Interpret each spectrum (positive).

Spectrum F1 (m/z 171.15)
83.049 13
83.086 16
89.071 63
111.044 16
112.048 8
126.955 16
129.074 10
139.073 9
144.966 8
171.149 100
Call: Fragments with one fitting formula: 89.071 C3H9N2O+, 83.086 C6H11+, 83.049 C5H7O+. It comes off at 0.9 min.

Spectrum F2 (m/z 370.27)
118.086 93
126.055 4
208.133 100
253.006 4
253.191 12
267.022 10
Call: Fragments with one fitting formula: 118.086 C5H12NO2+. It comes off at 0.9 min.

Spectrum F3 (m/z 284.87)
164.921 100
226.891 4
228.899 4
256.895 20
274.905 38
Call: Reads as inorganic or metal-containing ion. It comes off at 0.8 min.

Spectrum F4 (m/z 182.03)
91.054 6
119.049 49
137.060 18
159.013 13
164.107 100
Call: Not annotated. It comes off at 0.8 min.

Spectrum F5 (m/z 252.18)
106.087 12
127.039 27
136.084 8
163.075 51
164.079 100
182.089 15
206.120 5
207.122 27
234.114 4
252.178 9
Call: Best ion formula, uncertain: C14H23N2O2+. The selected precursor is its M+1 isotope peak. It comes off at 0.8 min.

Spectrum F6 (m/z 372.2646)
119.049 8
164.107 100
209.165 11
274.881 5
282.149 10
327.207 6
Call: Fragments with one fitting formula: 164.107 C10H14NO+. It comes off at 0.8 min.

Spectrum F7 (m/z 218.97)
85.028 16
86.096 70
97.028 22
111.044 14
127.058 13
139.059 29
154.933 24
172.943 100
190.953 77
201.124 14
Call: Reads as inorganic or metal-containing ion. This scan alone may not settle the call. It comes off at 0.9 min.

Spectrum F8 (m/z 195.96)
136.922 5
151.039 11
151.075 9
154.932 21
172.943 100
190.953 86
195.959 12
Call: Reads as inorganic or metal-containing ion. It comes off at 0.8 min.

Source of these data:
Source given for the study: environmental samples
MS platform: Q Exactive
Preparation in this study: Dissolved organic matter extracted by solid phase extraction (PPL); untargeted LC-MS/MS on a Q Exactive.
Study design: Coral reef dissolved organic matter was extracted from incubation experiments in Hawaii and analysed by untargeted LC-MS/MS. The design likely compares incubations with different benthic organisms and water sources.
Sample: setting: coral reef incubation experiment; material: coral reef dissolved organic matter (PPL extract); extract: solid phase extraction PPL
Title: Coral reef DOM - REACTOME Hawaii 2017
Keywords: Coral, Incubation, Marine DOM
